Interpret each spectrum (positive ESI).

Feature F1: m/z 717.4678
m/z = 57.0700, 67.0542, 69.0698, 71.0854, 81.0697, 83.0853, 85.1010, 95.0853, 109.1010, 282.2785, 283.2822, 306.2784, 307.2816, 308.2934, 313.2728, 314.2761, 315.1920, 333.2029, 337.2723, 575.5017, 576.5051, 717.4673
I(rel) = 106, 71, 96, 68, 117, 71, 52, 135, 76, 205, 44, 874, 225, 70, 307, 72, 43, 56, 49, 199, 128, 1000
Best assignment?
Fragments with one fitting formula: 109.1010 C8H13+, 95.0853 C7H11+, 85.1010 C6H13+, 83.0853 C6H11+, 81.0697 C6H9+, 71.0854 C5H11+, 69.0698 C5H9+, 67.0542 C5H7+, 57.0700 C4H9+. RT 8.2 min.

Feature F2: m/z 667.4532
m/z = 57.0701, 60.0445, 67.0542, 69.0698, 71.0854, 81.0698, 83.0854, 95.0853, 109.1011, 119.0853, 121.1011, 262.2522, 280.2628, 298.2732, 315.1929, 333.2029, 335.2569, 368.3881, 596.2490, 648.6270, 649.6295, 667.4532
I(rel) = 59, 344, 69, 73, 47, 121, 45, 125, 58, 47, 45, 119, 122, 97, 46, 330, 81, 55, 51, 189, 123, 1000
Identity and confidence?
Fragments with one fitting formula: 119.0853 C9H11+, 109.1011 C8H13+, 95.0853 C7H11+, 83.0854 C6H11+, 81.0698 C6H9+, 71.0854 C5H11+, 69.0698 C5H9+, 67.0542 C5H7+, 60.0445 C2H6NO+, 57.0701 C4H9+. RT 8.7 min.

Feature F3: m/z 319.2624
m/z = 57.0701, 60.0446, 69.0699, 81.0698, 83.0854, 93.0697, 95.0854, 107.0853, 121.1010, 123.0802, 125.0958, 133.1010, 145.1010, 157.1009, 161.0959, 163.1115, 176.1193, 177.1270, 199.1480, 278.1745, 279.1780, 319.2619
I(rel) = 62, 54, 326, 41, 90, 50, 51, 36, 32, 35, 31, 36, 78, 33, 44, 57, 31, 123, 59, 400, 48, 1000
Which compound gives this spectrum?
The ion is C21H35O2+. (p = 0.99). RT 8.7 min.
Fragment ions: 57.0701 C4H9+; 69.0699 C5H9+; 81.0698 C6H9+; 83.0854 C6H11+; 93.0697 C7H9+; 95.0854 C7H11+; 107.0853 C8H11+; 123.0802 C8H11O+; 125.0958 C8H13O+; 133.1010 C10H13+; 145.1010 C11H13+; 157.1009 C12H13+; 161.0959 C11H13O+; 163.1115 C11H15O+; 177.1270 C12H17O+; 319.2619 C21H35O2+ (precursor)

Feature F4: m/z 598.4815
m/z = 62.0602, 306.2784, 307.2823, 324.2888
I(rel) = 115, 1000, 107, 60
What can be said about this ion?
Candidate ion formulas, none certain: C38H64NO4+ (score 0.86, explains 92%). If C38H64NO4+: fragment formulas: 324.2888 C20H38NO2+, 306.2784 C20H36NO+. RT 8.7 min.

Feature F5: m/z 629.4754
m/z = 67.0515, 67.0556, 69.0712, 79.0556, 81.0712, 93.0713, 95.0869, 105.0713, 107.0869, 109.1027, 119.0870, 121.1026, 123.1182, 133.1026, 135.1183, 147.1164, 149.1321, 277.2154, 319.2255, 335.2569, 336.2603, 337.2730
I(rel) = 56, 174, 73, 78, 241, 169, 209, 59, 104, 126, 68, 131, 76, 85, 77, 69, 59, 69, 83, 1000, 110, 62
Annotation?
The ion is C39H65O6+. This scan alone may not settle the call. RT 8.9 min.

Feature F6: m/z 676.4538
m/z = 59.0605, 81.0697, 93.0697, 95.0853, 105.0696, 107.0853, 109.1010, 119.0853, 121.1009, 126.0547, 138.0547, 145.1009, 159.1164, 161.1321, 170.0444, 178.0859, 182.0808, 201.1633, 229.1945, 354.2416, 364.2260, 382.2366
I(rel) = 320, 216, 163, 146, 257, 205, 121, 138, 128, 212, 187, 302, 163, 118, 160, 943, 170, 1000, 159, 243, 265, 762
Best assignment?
Fragments with one fitting formula: 170.0444 C7H8NO4+, 161.1321 C12H17+, 159.1164 C12H15+, 145.1009 C11H13+, 138.0547 C7H8NO2+, 126.0547 C6H8NO2+, 119.0853 C9H11+, 109.1010 C8H13+, 107.0853 C8H11+, 105.0696 C8H9+, 95.0853 C7H11+, 93.0697 C7H9+, 81.0697 C6H9+, 59.0605 C2H7N2+. RT 9.0 min.

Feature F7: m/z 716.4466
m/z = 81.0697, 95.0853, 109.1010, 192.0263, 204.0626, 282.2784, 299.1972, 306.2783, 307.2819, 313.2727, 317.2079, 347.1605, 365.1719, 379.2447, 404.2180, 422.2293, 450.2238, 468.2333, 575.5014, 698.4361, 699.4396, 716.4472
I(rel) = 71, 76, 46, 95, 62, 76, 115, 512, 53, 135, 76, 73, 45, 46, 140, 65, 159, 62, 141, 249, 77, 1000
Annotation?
Candidate ion formulas, none certain: C42H63NNaO7+ (score 0.29, explains 86%). Precursor loses H2O to 698.4361. Fragments with one fitting formula: 109.1010 C8H13+, 95.0853 C7H11+, 81.0697 C6H9+. RT 9.0 min.

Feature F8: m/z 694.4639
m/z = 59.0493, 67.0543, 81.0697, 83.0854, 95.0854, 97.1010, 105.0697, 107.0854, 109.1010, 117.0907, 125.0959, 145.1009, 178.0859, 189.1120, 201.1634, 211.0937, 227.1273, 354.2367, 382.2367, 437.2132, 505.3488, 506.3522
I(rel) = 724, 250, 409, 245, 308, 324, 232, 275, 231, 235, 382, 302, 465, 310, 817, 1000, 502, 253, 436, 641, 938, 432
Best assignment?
Tentative composition C40H65NNaO7+. Another ion of the same compound would help confirm this. (p = 0.71). RT 9.0 min.
Fragment ions: 59.0493 C3H7O+; 67.0543 C5H7+; 81.0697 C6H9+; 83.0854 C6H11+; 95.0854 C7H11+; 97.1010 C7H13+; 105.0697 C8H9+; 107.0854 C8H11+; 109.1010 C8H13+; 117.0907 C6H13O2+; 125.0959 C8H13O+; 145.1009 C11H13+; 178.0859 C10H12NO2+; 189.1120 C9H17O4+; 201.1634 C15H21+; 211.0937 C9H16NaO4+; 227.1273 C12H19O4+; 382.2367 C24H32NO3+; 505.3488 C28H50NaO6+

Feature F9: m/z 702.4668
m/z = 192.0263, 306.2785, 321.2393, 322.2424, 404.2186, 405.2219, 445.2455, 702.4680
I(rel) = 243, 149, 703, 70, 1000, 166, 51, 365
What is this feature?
Candidate ion formulas, none certain: C39H64N3O8+ (score 0.26, explains 95%). RT 9.2 min.

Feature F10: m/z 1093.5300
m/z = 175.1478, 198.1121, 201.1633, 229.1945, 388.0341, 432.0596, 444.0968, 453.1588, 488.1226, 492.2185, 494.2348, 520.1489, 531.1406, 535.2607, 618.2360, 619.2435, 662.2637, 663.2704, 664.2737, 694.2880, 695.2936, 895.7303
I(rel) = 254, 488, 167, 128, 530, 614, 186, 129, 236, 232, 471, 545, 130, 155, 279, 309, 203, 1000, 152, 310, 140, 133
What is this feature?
No annotation. RT 9.6 min.

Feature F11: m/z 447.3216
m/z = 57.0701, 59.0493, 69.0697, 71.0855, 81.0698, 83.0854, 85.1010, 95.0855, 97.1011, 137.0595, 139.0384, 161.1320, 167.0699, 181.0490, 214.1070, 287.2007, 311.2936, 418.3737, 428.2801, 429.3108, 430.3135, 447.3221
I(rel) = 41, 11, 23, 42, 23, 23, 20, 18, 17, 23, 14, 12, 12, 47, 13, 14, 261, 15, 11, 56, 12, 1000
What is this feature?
Tentative composition C29H44NaO2+. Another ion of the same compound would help confirm this. (p = 0.81). RT 9.6 min.
Fragment ions: 57.0701 C4H9+; 59.0493 C3H7O+; 69.0697 C5H9+; 71.0855 C5H11+; 81.0698 C6H9+; 83.0854 C6H11+; 85.1010 C6H13+; 95.0855 C7H11+; 97.1011 C7H13+; 137.0595 C8H9O2+; 161.1320 C12H17+; 287.2007 C19H27O2+; 311.2936 C20H39O2+; 429.3108 C29H42NaO+ (loss of H2O); 447.3221 C29H44NaO2+ (precursor)

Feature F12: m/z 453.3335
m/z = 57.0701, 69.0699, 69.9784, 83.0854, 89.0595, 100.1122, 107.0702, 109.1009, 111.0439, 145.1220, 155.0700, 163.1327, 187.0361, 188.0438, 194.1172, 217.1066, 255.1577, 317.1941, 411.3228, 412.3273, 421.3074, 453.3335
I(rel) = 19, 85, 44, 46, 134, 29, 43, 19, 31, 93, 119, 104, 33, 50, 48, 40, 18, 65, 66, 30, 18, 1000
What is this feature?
Precursor loses CH4O to 421.3074, C2H2O to 411.3228. Fragments with one fitting formula: 163.1327 C8H19O3+, 155.0700 C8H11O3+, 145.1220 C8H17O2+, 111.0439 C6H7O2+, 109.1009 C8H13+, 107.0702 C4H11O3+, 100.1122 C6H14N+, 89.0595 C4H9O2+, 83.0854 C6H11+, 69.0699 C5H9+, 57.0701 C4H9+. Often a marker: 89.0595 (polyethylene glycol unit); isomers are possible. RT 9.9 min.

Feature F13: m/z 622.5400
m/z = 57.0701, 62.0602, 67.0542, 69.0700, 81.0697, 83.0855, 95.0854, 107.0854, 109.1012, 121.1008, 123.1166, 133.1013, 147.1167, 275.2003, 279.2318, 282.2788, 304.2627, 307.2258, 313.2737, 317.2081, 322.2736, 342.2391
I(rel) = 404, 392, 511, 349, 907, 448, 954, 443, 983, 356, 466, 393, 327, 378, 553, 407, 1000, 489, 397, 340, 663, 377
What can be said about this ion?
The ion is C38H72NO5+. This scan alone may not settle the call. (p = 0.91). RT 10.0 min.
Fragment ions: 57.0701 C4H9+; 67.0542 C5H7+; 69.0700 C5H9+; 81.0697 C6H9+; 83.0855 C6H11+; 95.0854 C7H11+; 107.0854 C8H11+; 109.1012 C8H13+; 123.1166 C9H15+; 133.1013 C10H13+; 147.1167 C11H15+; 275.2003 C18H27O2+; 279.2318 C18H31O2+; 282.2788 C18H36NO+; 304.2627 C20H34NO+; 307.2258 C19H31O3+; 313.2737 C19H37O3+; 322.2736 C20H36NO2+

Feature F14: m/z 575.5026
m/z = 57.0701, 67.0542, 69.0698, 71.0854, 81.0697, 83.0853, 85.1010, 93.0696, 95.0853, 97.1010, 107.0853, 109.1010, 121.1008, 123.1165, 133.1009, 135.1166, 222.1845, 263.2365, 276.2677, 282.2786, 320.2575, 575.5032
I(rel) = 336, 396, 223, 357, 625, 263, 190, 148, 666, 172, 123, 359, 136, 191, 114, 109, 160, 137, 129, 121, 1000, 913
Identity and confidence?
Tentative composition C37H67O4+. This spectrum alone may not be enough to confirm it. (p = 0.64). RT 10.1 min.
Fragment ions: 57.0701 C4H9+; 67.0542 C5H7+; 69.0698 C5H9+; 71.0854 C5H11+; 81.0697 C6H9+; 83.0853 C6H11+; 85.1010 C6H13+; 93.0696 C7H9+; 95.0853 C7H11+; 97.1010 C7H13+; 107.0853 C8H11+; 109.1010 C8H13+; 123.1165 C9H15+; 133.1009 C10H13+; 135.1166 C10H15+; 263.2365 C18H31O+; 575.5032 C37H67O4+ (precursor)

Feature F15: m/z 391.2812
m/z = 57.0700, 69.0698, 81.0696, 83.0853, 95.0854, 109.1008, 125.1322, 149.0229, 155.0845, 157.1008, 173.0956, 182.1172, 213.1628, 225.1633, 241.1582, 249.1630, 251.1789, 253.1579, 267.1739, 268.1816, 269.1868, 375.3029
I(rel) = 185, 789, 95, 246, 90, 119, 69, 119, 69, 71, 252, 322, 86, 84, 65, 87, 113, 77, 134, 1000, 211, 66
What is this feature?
Fragments with one fitting formula: 157.1008 C12H13+, 125.1322 C9H17+, 109.1008 C8H13+, 95.0854 C7H11+, 83.0853 C6H11+, 81.0696 C6H9+, 69.0698 C5H9+, 57.0700 C4H9+. RT 10.2 min.

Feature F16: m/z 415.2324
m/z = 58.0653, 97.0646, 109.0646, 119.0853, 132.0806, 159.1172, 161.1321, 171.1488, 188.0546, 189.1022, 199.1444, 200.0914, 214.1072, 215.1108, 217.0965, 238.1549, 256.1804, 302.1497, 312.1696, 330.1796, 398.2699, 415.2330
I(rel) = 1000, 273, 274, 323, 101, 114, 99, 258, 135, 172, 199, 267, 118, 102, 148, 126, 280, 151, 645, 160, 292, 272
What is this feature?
Tentatively Tentoxin, CC(C)CC1NC(=O)C(C)N(C)C(=O)CNC(=O)C(=Cc2ccccc2)N(C)C1=O or a related isomer (C22H30N4O4, [M+H]+). Likely class: Carboxylic acids and derivatives. (p = 0.69). RT 10.7 min.
Structure candidates for C22H30N4O4 [M+H]+, most likely first: 69% Tentoxin, CC(C)CC1NC(=O)C(C)N(C)C(=O)CNC(=O)C(=Cc2ccccc2)N(C)C1=O; 3% CC(C)CC1NC(=O)C(=Cc2ccccc2)N(C)C(=O)CNC(=O)C(C)N(C)C1=O; 28% something else
Fragment ions: 58.0653 C3H8N+; 97.0646 C6H9O+; 109.0646 C7H9O+; 119.0853 C9H11+; 132.0806 C9H10N+; 159.1172 C12H15+; 161.1321 C12H17+; 171.1488 C9H19N2O+; 188.0546 C5H8N4O4+•; 189.1022 C11H13N2O+; 199.1444 C10H19N2O2+; 200.0914 C9H14NO4+; 214.1072 C10H16NO4+; 217.0965 C12H13N2O2+; 238.1549 C12H20N3O2+; 256.1804 C16H22N3+; 302.1497 C16H20N3O3+; 312.1696 C18H22N3O2+; 330.1796 C18H24N3O3+ (loss of C4H7NO); 415.2330 C22H31N4O4+ (precursor)

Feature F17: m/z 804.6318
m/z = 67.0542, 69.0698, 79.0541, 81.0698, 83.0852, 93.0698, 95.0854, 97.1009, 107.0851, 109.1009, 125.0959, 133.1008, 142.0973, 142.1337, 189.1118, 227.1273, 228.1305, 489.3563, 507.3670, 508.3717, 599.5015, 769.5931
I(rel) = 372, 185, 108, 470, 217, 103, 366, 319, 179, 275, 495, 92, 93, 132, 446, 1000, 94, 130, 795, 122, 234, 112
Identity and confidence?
Tentative composition C48H86NO8+. RT 11.4 min.
Fragment ions: 67.0542 C5H7+; 69.0698 C5H9+; 79.0541 C6H7+; 81.0698 C6H9+; 83.0852 C6H11+; 93.0698 C7H9+; 95.0854 C7H11+; 97.1009 C7H13+; 107.0851 C8H11+; 109.1009 C8H13+; 125.0959 C8H13O+; 133.1008 C10H13+; 189.1118 C9H17O4+; 227.1273 C12H19O4+; 489.3563 C30H49O5+; 507.3670 C30H51O6+; 599.5015 C39H67O4+

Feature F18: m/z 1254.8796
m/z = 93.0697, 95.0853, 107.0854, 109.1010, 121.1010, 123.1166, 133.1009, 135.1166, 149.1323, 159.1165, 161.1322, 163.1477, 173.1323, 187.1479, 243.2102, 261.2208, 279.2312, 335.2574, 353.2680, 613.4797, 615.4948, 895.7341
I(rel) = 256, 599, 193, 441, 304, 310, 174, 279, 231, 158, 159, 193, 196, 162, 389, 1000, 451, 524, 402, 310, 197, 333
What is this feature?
Fragments with one fitting formula: 173.1323 C13H17+, 163.1477 C12H19+, 161.1322 C12H17+, 159.1165 C12H15+, 149.1323 C11H17+, 135.1166 C10H15+, 133.1009 C10H13+, 123.1166 C9H15+, 109.1010 C8H13+, 107.0854 C8H11+, 95.0853 C7H11+, 93.0697 C7H9+. RT 12.0 min.

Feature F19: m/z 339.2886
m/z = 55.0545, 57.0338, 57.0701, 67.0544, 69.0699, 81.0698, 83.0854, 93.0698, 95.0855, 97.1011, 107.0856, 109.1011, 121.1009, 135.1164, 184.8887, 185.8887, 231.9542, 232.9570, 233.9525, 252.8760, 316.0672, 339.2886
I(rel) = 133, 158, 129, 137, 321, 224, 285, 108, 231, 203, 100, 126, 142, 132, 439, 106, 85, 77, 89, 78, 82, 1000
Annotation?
The ion is C21H39O3+. (p = 1.00). RT 12.1 min.
Fragment ions: 55.0545 C4H7+; 57.0338 C3H5O+; 57.0701 C4H9+; 67.0544 C5H7+; 69.0699 C5H9+; 81.0698 C6H9+; 83.0854 C6H11+; 93.0698 C7H9+; 95.0855 C7H11+; 97.1011 C7H13+; 107.0856 C8H11+; 109.1011 C8H13+; 135.1164 C10H15+; 339.2886 C21H39O3+ (precursor)

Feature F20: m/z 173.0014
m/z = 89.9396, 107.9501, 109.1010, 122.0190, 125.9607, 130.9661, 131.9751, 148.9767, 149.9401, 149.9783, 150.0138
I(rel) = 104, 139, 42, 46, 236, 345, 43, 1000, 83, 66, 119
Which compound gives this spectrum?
Reads as inorganic or metal-containing ion. (p = 0.80). RT 12.5 min.

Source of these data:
Sample origin: Alternaria
MS platform: Q Exactive
Extract: ethyl acetate
Time: 3 weeks
Material: fungal culture extract
Method: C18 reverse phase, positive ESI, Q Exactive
Dataset: Chemical and Genetic Fungal Diversity
